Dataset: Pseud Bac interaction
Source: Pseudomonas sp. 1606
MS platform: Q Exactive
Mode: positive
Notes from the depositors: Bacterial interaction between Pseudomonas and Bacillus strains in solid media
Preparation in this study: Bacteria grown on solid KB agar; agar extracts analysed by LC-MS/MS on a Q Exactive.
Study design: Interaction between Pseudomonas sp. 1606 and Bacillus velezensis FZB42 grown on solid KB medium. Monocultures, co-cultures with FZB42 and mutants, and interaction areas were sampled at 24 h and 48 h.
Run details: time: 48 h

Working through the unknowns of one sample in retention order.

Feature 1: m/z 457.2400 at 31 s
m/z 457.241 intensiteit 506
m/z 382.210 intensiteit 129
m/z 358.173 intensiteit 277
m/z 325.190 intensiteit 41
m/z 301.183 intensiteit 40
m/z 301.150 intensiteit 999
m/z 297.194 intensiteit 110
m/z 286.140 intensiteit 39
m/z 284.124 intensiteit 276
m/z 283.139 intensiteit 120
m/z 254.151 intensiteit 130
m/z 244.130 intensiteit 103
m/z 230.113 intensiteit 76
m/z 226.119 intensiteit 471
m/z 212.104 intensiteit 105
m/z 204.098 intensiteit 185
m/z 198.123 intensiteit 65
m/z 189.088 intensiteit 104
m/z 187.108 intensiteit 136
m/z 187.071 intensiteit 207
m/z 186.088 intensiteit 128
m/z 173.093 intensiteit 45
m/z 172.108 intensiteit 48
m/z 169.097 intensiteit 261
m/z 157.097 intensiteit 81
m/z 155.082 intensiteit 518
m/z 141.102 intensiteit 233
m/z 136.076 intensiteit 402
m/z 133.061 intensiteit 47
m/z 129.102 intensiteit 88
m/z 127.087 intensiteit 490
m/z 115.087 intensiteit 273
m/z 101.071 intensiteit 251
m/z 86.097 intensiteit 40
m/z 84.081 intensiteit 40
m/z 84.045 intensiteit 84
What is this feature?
Best ion formula, uncertain: C19H33N6O7+. Estimated probability 0.84.
Peaks:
  m/z 457.241 C19H33N6O7+ (precursor)
  m/z 358.173 C14H24N5O6+ (C5H9NO lost)
  m/z 301.150 C12H21N4O5+ (C7H12N2O2 lost)
  m/z 284.124 C12H18N3O5+ (C7H15N3O2 lost)
  m/z 254.151 C14H22O4+•
  m/z 244.130 C10H18N3O4+
  m/z 230.113 C9H16N3O4+
  m/z 226.119 C10H16N3O3+
  m/z 212.104 C11H16O4+•
  m/z 204.098 C7H14N3O4+
  m/z 198.123 C9H16N3O2+
  m/z 187.108 C8H15N2O3+
  m/z 187.071 C7H11N2O4+
  m/z 173.093 C7H13N2O3+
  m/z 172.108 C7H14N3O2+
  m/z 169.097 C8H13N2O2+
  m/z 157.097 C7H13N2O2+
  m/z 155.082 C7H11N2O2+
  m/z 141.102 C7H13N2O+
  m/z 136.076 C8H10NO+
  m/z 133.061 C4H9N2O3+
  m/z 129.102 C6H13N2O+
  m/z 127.087 C6H11N2O+
  m/z 115.087 C5H11N2O+
  m/z 101.071 C4H9N2O+
  m/z 86.097 C5H12N+
  m/z 84.045 C4H6NO+
Possible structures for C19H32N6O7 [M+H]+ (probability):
  11% CC(NC(=O)C1CCCN1C(=O)CNC(=O)C(N)C(C)C)C(=O)NC(CC(N)=O)C(=O)O (in silico)
  6% CC(NC(=O)C(CC(N)=O)NC(=O)C1CCCN1C(=O)CNC(=O)C(N)C(C)C)C(=O)O (in silico)
  3% CC(C)C(N)C(=O)NC(CCC(N)=O)C(=O)N1CCCC1C(=O)NCC(=O)NCC(=O)O
  80% other

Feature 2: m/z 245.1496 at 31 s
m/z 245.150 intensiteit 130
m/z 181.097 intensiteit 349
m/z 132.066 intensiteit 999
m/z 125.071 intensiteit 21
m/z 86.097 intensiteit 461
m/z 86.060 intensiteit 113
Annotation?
Tentatively CC(C)CC(N)C(=O)N1CC(O)CC1C(=O)O or a related isomer (C11H20N2O4, [M+H]+). Class: Carboxylic acids and derivatives. Estimated probability 0.69.
Peaks:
  m/z 245.150 C11H21N2O4+ (precursor)
  m/z 181.097 C9H13N2O2+ (C2H8O2 lost)
  m/z 132.066 C5H10NO3+ (C6H11NO lost)
  m/z 86.097 C5H12N+ (C6H9NO4 lost)
  m/z 86.060 C4H8NO+ (C7H13NO3 lost)
Possible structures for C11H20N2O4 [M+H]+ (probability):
  69% CC(C)CC(N)C(=O)N1CC(O)CC1C(=O)O
  13% isoleucyl-hydroxyproline, CCC(C)C(N)C(=O)N1CC(O)CC1C(=O)O
  18% other

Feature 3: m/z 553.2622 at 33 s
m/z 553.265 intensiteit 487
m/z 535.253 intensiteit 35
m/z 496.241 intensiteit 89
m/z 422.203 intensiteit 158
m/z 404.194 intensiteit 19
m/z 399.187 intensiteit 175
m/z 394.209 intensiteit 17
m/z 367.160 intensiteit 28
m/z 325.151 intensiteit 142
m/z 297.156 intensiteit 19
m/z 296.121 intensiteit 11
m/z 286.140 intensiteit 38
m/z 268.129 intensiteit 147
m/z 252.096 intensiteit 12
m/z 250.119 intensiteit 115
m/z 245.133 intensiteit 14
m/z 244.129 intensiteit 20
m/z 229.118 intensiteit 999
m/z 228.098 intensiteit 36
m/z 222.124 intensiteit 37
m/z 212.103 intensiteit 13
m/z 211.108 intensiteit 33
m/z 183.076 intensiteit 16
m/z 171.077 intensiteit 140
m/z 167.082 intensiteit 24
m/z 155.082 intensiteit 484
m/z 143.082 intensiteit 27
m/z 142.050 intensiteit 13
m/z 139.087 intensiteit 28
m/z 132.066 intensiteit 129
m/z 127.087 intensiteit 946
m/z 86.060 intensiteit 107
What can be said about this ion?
Tentatively NCC(=O)N1CCCC1C(=O)N1CC(O)CC1C(=O)NCC(=O)N1CCCC1C(=O)N1CC(O)CC1C(=O)O or a related isomer (C24H36N6O9, [M+H]+). Estimated probability 0.55.
Peaks:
  m/z 553.265 C24H37N6O9+ (precursor)
  m/z 496.241 C22H34N5O8+ (C2H3NO lost)
  m/z 422.203 C19H28N5O6+ (C5H9NO3 lost)
  m/z 399.187 C17H27N4O7+ (C7H10N2O2 lost)
  m/z 268.129 C12H18N3O4+
  m/z 250.119 C12H16N3O3+
  m/z 229.118 C10H17N2O4+
  m/z 171.077 C7H11N2O3+
  m/z 155.082 C7H11N2O2+
  m/z 132.066 C5H10NO3+
  m/z 127.087 C6H11N2O+
  m/z 86.060 C4H8NO+
Possible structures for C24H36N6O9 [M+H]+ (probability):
  55% NCC(=O)N1CCCC1C(=O)N1CC(O)CC1C(=O)NCC(=O)N1CCCC1C(=O)N1CC(O)CC1C(=O)O
  45% other
